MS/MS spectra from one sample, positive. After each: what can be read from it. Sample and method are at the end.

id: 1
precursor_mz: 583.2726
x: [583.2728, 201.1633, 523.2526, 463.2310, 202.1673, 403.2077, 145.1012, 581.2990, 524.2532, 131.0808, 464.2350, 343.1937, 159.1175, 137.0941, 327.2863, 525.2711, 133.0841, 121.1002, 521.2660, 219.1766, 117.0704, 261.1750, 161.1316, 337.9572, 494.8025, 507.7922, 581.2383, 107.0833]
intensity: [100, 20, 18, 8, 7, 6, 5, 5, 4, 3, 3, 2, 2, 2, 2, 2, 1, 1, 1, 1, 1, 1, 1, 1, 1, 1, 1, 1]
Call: Ion C27H44NaO12+, likely [M+Na]+ of C27H44O12; structure open. Confidence 0.72. RT 340 s.
Fragment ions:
583.2728: C27H44NaO12+ (precursor)
525.2711: C27H41O10+ (loss of H3NaO2)
521.2660: C26H42NaO9+ (loss of CH2O3)
403.2077: C21H32NaO6+
343.1937: C14H31O9+
327.2863: C20H39O3+
201.1633: C15H21+
161.1316: C12H17+
145.1012: C11H13+
133.0841: C6H13O3+
121.1002: C9H13+
117.0704: C9H9+

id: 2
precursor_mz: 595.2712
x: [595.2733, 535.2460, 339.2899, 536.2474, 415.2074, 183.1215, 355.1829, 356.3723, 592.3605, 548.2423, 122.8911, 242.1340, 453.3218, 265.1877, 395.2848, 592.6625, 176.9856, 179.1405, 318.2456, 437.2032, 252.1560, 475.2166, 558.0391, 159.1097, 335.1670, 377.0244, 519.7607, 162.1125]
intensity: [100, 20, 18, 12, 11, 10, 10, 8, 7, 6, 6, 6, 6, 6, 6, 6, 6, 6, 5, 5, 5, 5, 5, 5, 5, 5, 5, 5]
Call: Ion formula probably C28H44NaO12+. This scan alone may not settle the call. RT 336 s.

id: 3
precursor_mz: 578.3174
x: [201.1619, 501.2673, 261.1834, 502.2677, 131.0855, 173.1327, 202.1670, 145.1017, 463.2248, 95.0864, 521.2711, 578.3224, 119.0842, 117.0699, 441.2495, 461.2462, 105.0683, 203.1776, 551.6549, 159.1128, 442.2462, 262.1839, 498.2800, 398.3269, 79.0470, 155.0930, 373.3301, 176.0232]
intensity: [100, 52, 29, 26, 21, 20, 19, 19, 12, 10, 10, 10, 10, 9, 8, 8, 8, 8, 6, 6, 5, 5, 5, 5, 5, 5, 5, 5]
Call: Ion formula probably C27H48NO12+. Confidence 0.67. RT 341 s.
Fragment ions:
501.2673: C25H41O10+ (loss of C2H7NO2)
398.3269: C23H44NO4+
373.3301: C22H45O4+
261.1834: C17H25O2+
203.1776: C15H23+
201.1619: C15H21+
173.1327: C13H17+
145.1017: C11H13+
131.0855: C10H11+
119.0842: C9H11+
117.0699: C9H9+
105.0683: C8H9+

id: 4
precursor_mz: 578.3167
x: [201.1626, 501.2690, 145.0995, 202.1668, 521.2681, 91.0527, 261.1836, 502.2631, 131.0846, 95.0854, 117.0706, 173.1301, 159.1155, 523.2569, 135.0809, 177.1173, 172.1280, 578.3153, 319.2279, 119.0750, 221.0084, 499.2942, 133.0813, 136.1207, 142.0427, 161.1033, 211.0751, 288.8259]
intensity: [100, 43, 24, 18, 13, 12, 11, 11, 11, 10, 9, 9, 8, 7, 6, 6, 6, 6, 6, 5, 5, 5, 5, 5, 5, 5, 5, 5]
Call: Ion formula probably C27H48NO12+. Confidence 0.57. RT 341 s.
Fragment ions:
578.3153: C27H48NO12+ (precursor)
502.2631: C24H40NO10+ (loss of C3H8O2)
501.2690: C25H41O10+ (loss of C2H7NO2)
261.1836: C17H25O2+
211.0751: C14H11O2+
201.1626: C15H21+
159.1155: C12H15+
145.0995: C11H13+
135.0809: C9H11O+
131.0846: C10H11+
95.0854: C7H11+
91.0527: C7H7+

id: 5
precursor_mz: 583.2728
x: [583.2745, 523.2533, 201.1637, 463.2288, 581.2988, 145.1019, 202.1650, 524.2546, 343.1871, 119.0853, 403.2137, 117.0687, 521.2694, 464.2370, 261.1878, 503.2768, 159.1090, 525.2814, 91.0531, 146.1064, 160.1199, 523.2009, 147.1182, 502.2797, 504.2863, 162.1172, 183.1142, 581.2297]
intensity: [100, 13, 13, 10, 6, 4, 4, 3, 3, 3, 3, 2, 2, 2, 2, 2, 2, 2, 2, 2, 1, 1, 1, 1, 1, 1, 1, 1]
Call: Ion formula probably C27H44NaO12+. This scan alone may not settle the call. Confidence 0.80. RT 339 s.
Fragment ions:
583.2745: C27H44NaO12+ (precursor)
523.2533: C27H39O10+ (loss of H5NaO2)
521.2694: C26H42NaO9+ (loss of CH2O3)
403.2137: C16H35O11+
343.1871: C19H28NaO4+
201.1637: C15H21+
119.0853: C9H11+
117.0687: C9H9+
91.0531: C7H7+

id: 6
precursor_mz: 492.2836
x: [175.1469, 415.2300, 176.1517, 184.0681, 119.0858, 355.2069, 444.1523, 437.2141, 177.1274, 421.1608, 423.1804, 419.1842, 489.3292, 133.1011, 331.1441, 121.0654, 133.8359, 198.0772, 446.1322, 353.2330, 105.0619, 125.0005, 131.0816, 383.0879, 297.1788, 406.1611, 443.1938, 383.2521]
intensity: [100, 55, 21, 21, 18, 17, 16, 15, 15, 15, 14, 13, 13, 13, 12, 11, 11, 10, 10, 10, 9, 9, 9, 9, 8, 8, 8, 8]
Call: Ion C23H42NO10+, likely [M+NH4]+ of C23H38O10; structure open. This scan alone may not settle the call. Confidence 0.81. RT 332 s.
Fragment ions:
415.2300: C21H35O8+ (loss of C2H7NO2)
355.2069: C19H31O6+
353.2330: C20H33O5+
177.1274: C12H17O+
175.1469: C13H19+
133.1011: C10H13+
121.0654: C8H9O+
119.0858: C9H11+

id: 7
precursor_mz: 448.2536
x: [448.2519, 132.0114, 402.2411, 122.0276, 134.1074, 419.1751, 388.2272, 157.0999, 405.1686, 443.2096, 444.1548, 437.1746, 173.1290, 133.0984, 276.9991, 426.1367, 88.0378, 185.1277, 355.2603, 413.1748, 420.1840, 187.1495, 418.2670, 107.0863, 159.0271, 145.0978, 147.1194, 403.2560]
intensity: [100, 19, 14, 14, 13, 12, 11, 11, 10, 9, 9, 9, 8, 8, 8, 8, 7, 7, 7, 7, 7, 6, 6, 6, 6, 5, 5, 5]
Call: Ion formula probably C21H38NO9+. RT 332 s.

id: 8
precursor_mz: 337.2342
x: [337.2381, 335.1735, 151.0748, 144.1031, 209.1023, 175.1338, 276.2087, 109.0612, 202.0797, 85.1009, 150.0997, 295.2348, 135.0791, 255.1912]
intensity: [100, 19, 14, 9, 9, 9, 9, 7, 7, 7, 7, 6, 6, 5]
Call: Ion formula probably C20H33O4+. This scan alone may not settle the call. RT 334 s.

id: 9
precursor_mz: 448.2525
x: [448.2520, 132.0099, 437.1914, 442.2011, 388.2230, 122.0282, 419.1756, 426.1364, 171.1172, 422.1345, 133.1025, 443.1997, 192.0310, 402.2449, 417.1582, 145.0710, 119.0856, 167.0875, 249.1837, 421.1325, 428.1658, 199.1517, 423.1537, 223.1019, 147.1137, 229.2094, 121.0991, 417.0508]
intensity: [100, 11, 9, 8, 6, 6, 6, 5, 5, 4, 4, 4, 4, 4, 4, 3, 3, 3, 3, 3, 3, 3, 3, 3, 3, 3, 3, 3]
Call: Losses from the precursor: CH2O2 to 402.2449. Small ions: 119.0856 C9H11+. RT 334 s.

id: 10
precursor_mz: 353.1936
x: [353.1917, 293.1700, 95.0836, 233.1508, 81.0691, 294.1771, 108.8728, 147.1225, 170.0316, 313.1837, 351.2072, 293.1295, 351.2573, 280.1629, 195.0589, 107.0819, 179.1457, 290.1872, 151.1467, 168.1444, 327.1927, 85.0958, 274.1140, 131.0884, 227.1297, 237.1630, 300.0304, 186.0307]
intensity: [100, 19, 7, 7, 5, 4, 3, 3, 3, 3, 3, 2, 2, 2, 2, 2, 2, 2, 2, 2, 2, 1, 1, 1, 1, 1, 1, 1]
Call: Ion formula probably C17H30NaO6+. Confidence 0.51. RT 339 s.
Fragment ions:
353.1917: C17H30NaO6+ (precursor)
293.1700: C15H26NaO4+ (loss of C2H4O2)
151.1467: C11H19+
81.0691: C6H9+

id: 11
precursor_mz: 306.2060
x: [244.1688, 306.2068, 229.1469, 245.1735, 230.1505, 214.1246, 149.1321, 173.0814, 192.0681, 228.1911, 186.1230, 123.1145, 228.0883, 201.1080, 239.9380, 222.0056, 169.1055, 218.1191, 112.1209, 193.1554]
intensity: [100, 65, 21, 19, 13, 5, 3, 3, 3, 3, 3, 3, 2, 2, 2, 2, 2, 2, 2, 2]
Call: Ion C18H28NO3+, likely [M+H]+ of C18H27NO3; structure open. This scan alone may not settle the call. Confidence 0.91. RT 341 s.
Fragment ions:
306.2068: C18H28NO3+ (precursor)
244.1688: C16H22NO+ (loss of C2H6O2)
Chance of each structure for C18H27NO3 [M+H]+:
Droxypropine, CCC(=O)C1(c2ccccc2)CCN(CCOCCO)CC1: 42%
none of these: 58%

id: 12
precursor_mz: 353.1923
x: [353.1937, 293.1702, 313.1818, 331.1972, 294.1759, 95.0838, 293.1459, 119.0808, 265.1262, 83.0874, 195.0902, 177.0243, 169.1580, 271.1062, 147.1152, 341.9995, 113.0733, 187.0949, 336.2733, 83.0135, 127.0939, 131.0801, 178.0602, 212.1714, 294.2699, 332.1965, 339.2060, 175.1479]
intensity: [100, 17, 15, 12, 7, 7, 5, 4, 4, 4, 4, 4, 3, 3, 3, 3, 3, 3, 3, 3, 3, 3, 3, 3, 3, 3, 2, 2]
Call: Ion formula probably C17H30NaO6+. This scan alone may not settle the call. RT 337 s.

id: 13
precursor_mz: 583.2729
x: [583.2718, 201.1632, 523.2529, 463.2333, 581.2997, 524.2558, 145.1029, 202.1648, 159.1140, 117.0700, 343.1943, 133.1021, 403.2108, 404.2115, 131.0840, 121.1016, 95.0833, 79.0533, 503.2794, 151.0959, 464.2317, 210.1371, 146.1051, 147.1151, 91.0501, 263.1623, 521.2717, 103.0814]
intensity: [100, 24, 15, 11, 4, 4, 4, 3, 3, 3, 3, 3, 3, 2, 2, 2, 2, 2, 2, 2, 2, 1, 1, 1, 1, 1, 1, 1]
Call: Ion formula probably C27H44NaO12+. This scan alone may not settle the call. Confidence 0.81. RT 341 s.
Fragment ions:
583.2718: C27H44NaO12+ (precursor)
521.2717: C26H42NaO9+ (loss of CH2O3)
463.2333: C25H35O8+
343.1943: C14H31O9+
201.1632: C15H21+
151.0959: C6H15O4+
147.1151: C11H15+
131.0840: C10H11+
121.1016: C9H13+
117.0700: C9H9+
79.0533: C6H7+

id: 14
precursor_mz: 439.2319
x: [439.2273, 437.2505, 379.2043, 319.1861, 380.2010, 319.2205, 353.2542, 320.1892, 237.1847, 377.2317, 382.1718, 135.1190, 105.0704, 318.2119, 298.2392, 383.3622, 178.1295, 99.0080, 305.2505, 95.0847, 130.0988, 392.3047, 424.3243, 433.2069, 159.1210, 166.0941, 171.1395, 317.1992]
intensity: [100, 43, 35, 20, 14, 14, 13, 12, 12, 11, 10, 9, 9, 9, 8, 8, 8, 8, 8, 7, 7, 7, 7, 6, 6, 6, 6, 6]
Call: The ion is C21H36NaO8+. This scan alone may not settle the call. RT 344 s.

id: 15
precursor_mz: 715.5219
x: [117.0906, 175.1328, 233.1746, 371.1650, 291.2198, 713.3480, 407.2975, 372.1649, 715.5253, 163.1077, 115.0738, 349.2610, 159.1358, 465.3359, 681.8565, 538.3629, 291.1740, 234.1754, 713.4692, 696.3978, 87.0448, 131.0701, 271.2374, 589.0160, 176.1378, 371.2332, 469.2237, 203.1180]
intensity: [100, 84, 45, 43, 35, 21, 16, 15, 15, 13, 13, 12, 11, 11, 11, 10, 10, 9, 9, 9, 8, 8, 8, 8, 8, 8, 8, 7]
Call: [M+H]+ of C36H74O13, probably PPG (12), CC(O)COC(C)COC(C)COC(C)COC(C)COC(C)COC(C)COC(C)COC(C)COC(C)COC(C)COC(C)CO. Likely class: Organooxygen compounds. Confidence 0.79. RT 337 s.
Fragment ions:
465.3359: C24H49O8+
407.2975: C21H43O7+
371.2332: C27H31O+
291.1740: C21H23O+
233.1746: C12H25O4+
175.1328: C9H19O3+
131.0701: C6H11O3+
117.0906: C6H13O2+
115.0738: C6H11O2+
87.0448: C4H7O2+
Chance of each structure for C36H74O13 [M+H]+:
PPG (12), CC(O)COC(C)COC(C)COC(C)COC(C)COC(C)COC(C)COC(C)COC(C)COC(C)COC(C)COC(C)CO: 79%
none of these: 21%

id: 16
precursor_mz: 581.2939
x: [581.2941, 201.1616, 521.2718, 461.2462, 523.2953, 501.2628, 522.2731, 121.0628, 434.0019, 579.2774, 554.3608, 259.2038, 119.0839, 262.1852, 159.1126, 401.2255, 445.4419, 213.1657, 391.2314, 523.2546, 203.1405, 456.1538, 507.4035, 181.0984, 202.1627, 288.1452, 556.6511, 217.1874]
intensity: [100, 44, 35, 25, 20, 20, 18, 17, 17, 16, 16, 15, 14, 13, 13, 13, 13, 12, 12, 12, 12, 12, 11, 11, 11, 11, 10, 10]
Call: Ion formula probably C30H45O11+. This scan alone may not settle the call. RT 335 s.

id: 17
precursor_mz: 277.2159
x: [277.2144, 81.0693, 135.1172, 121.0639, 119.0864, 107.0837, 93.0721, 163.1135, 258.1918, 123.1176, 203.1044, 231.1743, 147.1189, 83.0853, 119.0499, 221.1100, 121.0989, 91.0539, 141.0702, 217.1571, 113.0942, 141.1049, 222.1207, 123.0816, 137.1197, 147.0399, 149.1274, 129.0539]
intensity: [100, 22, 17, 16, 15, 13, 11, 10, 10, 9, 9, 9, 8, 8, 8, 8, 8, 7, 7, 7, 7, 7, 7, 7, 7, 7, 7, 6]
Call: The ion is C18H29O2+. RT 340 s.

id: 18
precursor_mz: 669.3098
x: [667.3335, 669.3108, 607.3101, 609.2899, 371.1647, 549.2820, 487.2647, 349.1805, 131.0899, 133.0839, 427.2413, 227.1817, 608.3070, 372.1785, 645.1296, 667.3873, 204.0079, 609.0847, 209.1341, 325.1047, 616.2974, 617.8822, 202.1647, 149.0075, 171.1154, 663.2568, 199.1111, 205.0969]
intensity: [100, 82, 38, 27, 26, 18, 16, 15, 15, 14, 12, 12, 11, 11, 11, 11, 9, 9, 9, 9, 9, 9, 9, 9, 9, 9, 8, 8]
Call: Ion formula probably C31H50NaO14+. This scan alone may not settle the call. Confidence 0.77. RT 342 s.
Fragment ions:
669.3108: C31H50NaO14+ (precursor)
607.3101: C30H48NaO11+ (loss of CH2O3)
549.2820: C24H46NaO12+
427.2413: C24H36NaO5+
371.1647: C16H28NaO8+
199.1111: C14H15O+
171.1154: C13H15+
149.0075: C4H5O6+
133.0839: C6H13O3+

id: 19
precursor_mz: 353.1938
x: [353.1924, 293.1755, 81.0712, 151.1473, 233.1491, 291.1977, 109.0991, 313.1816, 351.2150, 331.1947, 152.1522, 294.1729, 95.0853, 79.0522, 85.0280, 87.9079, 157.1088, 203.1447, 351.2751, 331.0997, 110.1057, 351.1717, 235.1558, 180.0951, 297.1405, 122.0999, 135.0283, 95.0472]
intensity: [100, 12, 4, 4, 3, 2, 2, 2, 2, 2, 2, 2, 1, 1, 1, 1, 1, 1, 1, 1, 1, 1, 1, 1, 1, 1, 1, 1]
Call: The ion is C17H30NaO6+. This scan alone may not settle the call. Confidence 0.93. RT 338 s.
Fragment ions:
353.1924: C17H30NaO6+ (precursor)
293.1755: C17H25O4+ (loss of H5NaO2)
233.1491: C13H22NaO2+
151.1473: C11H19+
135.0283: C4H7O5+
95.0853: C7H11+
95.0472: C4H8NaO+
85.0280: C4H5O2+

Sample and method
Organism: Homo sapiens
MS platform: maXis
Study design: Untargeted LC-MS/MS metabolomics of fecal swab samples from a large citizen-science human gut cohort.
Material: feces
Extract: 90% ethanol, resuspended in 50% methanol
Clinical group: unhealthy (not otherwise specified)
Project: AmericanGut3K dataset
Keywords: Fecal
